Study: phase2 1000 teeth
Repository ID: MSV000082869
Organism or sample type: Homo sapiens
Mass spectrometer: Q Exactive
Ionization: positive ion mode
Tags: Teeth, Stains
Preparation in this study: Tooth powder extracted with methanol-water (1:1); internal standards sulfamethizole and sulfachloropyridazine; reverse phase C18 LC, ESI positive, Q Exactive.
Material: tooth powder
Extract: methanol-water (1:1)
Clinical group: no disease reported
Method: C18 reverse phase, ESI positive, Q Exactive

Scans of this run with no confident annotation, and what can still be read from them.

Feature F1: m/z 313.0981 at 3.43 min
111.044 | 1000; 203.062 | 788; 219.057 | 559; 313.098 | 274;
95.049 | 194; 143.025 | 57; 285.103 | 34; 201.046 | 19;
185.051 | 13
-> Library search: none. Formula candidates: C17H14FN2O3+ (score 0.83, explains 100%); C19H18ClO2+ (score 0.13, explains 97%). The first would be C17H13FN2O3 as [M+H]+. Under C17H14FN2O3+: fragments: 219.057 C11H8FN2O2+, 203.062 C11H8FN2O+, 143.025 C5H4FN2O2+, 111.044 C6H7O2+, 95.049 C6H7O+.

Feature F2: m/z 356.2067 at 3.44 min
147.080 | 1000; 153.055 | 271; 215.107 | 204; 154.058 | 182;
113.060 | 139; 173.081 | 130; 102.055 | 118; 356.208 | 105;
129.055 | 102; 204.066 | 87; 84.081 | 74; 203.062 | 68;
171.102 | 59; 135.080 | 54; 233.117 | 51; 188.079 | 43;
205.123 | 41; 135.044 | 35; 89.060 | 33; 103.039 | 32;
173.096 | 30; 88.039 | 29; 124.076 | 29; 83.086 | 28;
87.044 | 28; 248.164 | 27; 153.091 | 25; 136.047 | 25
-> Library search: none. Formula candidates: C18H30NO6+ (score 0.33, explains 71%). Small ions: 171.102 C9H15O3+, 153.055 C8H9O3+, 135.080 C9H11O+, 129.055 C6H9O3+, 113.060 C6H9O2+, 102.055 C4H8NO2+, 84.081 C5H10N+.

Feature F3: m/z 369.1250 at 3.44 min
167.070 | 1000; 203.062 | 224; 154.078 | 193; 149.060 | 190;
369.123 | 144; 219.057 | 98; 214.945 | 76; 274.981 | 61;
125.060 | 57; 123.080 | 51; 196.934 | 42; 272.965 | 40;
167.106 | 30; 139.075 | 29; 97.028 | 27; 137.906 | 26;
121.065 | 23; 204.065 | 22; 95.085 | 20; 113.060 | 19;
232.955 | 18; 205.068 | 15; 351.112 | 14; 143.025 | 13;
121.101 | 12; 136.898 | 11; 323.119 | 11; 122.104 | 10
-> Ion formula probably C21H22O4P+.

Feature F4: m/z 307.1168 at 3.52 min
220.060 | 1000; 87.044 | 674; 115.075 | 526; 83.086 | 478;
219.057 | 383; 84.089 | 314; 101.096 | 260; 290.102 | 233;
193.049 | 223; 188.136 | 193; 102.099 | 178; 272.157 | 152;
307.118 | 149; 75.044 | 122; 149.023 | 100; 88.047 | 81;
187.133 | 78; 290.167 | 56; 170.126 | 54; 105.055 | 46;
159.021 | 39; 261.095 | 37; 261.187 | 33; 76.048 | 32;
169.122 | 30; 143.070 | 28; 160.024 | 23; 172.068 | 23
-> Ion formula probably C16H19O6+. A better scan would help confirm this. Much of the strong signal is not assigned to this ion.

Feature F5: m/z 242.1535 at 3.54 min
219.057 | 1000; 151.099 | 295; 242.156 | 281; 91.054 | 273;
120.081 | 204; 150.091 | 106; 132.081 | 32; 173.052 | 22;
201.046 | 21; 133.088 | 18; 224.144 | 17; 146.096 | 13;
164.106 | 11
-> Ion formula probably C16H20NO+.

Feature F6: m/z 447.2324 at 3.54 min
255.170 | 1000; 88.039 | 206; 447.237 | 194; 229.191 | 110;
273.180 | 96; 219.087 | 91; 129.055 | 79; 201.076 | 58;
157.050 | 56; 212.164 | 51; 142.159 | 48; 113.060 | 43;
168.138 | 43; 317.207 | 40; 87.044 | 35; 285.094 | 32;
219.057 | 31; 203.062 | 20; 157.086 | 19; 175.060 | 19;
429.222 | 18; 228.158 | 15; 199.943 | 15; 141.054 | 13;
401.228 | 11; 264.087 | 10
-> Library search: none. Formula candidates: C20H35N2O9+ (score 0.50, explains 91%). Small ions: 157.050 C7H9O4+, 129.055 C6H9O3+, 88.039 C3H6NO2+.

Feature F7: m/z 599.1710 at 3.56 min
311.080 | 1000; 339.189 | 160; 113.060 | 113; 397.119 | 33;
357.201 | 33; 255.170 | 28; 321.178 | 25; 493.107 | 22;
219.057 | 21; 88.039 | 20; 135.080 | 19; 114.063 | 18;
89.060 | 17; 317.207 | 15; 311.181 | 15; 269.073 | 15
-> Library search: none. Formula candidates: C25H31N2O15+ (score 0.44, explains 92%). Small ions: 113.060 C6H9O2+.

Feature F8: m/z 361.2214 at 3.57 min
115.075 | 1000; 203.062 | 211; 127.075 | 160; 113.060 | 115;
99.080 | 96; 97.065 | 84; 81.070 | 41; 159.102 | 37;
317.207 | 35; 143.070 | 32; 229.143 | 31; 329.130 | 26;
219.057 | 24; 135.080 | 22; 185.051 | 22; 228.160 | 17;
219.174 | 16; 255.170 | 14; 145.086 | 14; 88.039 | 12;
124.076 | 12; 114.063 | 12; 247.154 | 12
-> Ion formula probably C18H33O7+. This ion alone may not settle the call. Confidence 0.83.
Annotated peaks: 127.075 C7H11O2+; 115.075 C6H11O2+; 113.060 C6H9O2+; 99.080 C6H11O+; 97.065 C6H9O+; 81.070 C6H9+

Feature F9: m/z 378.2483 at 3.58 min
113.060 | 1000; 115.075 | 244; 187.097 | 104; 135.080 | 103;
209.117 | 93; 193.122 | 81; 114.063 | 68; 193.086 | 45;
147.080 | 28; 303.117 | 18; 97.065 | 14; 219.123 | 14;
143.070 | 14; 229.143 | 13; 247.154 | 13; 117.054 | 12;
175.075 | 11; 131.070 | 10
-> Ion formula probably C18H36NO7+. Confidence 0.55.
Annotated peaks: 193.122 C12H17O2+; 193.086 C11H13O3+; 187.097 C9H15O4+; 135.080 C9H11O+; 115.075 C6H11O2+; 113.060 C6H9O2+

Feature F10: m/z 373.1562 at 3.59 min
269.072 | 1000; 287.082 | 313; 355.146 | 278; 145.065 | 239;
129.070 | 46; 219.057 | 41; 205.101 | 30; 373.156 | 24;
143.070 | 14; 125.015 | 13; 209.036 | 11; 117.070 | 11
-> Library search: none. Formula candidates: C22H26ClO3+ (score 0.61, explains 100%). Under C22H26ClO3+: assigned ions: 355.146 C22H24ClO2+, 287.082 C17H16ClO2+, 269.072 C17H14ClO+, 219.057 C13H12ClO+, 145.065 C10H9O+, 129.070 C10H9+. Neutral losses: H2O to 355.146.

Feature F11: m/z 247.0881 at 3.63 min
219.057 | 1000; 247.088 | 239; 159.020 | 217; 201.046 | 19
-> Tentatively ethyl diphenylphosphinate, CCOP(=O)(c1ccccc1)c1ccccc1 (C14H15O2P, [M+H]+). Likely class: Benzene and substituted derivatives. Confidence 0.54.
Annotated peaks: 247.088 precursor; 219.057 C12H12O2P+ loss of C2H4
Ranked candidates for C14H15O2P [M+H]+: ethyl diphenylphosphinate, CCOP(=O)(c1ccccc1)c1ccccc1: 0.54; something else: 0.46

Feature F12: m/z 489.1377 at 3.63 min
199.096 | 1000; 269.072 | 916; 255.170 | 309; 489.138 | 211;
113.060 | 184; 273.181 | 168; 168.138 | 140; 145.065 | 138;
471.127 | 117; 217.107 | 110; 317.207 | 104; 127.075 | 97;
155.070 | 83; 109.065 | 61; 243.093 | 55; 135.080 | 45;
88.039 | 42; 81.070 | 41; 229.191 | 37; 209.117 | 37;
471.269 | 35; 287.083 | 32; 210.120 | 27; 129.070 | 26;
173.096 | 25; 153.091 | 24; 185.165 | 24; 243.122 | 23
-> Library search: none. No confident formula. Neutral losses: H2O to 471.127. Small ions: 168.138 C10H18NO+, 155.070 C8H11O3+, 127.075 C7H11O2+, 113.060 C6H9O2+, 109.065 C7H9O+.

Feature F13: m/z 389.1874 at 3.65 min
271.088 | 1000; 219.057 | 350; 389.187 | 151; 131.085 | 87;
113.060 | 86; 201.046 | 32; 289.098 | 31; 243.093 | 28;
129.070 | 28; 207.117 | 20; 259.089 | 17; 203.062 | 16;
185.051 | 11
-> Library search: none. Formula candidates: C22H30O4P+ (score 0.84, explains 100%). Small ions: 131.085 C10H11+, 113.060 C6H9O2+.

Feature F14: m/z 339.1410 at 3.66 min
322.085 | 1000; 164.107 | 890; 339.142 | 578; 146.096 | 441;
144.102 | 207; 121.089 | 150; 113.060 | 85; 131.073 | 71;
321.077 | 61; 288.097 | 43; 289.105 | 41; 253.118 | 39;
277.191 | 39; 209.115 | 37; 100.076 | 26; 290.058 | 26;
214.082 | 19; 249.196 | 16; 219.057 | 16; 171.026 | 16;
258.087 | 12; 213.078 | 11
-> Ion formula probably C15H24NaO7+. This ion alone may not settle the call. Much of the strong signal is not assigned to this ion.

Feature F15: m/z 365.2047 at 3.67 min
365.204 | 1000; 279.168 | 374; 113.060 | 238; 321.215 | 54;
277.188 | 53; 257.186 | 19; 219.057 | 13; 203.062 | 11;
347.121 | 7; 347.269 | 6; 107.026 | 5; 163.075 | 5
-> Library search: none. No confident formula. Neutral losses: CO2 to 321.215. Small ions: 113.060 C6H9O2+.

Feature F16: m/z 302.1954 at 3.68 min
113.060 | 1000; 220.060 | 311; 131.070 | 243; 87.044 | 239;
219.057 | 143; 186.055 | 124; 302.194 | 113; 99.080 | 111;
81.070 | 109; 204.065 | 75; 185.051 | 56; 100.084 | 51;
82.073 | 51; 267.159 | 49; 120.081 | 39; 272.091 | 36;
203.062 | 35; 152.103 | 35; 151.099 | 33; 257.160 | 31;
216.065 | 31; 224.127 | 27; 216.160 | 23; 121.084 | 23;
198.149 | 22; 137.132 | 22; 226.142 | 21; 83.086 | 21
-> Ion formula probably C15H28NO5+. Confidence 0.85.
Annotated peaks: 302.194 precursor; 267.159 C15H23O4+ loss of H2O + NH3; 131.070 C6H11O3+; 113.060 C6H9O2+; 99.080 C6H11O+; 87.044 C4H7O2+; 81.070 C6H9+

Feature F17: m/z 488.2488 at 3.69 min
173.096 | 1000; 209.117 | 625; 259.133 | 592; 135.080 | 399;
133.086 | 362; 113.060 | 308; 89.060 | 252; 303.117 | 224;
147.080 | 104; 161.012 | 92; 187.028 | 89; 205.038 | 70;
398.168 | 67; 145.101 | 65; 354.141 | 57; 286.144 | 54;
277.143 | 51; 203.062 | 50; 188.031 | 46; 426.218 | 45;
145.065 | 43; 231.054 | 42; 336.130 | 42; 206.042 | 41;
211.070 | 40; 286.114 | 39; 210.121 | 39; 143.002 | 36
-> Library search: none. No confident formula. Small ions: 145.101 C11H13+, 135.080 C9H11O+, 133.086 C6H13O3+, 113.060 C6H9O2+, 89.060 C4H9O2+. Often a marker: 133.086 (polyethylene glycol unit), 89.060 (polyethylene glycol unit); isomers are possible.

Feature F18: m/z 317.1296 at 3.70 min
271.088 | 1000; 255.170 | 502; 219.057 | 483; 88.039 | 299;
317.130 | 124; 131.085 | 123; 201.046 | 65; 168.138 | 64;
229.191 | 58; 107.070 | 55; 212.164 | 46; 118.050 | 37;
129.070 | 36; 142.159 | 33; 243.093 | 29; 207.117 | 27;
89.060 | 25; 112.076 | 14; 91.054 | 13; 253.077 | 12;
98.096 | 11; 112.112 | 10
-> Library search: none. No confident formula. Neutral losses: C2H6O to 271.088. Small ions: 168.138 C10H18NO+, 131.085 C10H11+, 107.070 C4H11O3+, 88.039 C3H6NO2+.

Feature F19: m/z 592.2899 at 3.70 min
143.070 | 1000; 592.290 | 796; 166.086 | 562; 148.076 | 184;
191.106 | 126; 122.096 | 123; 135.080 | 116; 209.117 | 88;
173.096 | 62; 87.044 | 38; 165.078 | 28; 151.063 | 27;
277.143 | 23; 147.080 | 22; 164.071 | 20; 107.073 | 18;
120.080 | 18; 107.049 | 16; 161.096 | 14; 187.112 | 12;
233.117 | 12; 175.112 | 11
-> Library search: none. Formula candidates: C34H42NO8+ (score 0.68, explains 100%). Under C34H42NO8+: assigned ions: 209.117 C12H17O3+, 191.106 C12H15O2+, 173.096 C12H13O+, 166.086 C9H12NO2+, 148.076 C9H10NO+, 143.070 C7H11O3+, 135.080 C9H11O+, 122.096 C8H12N+.
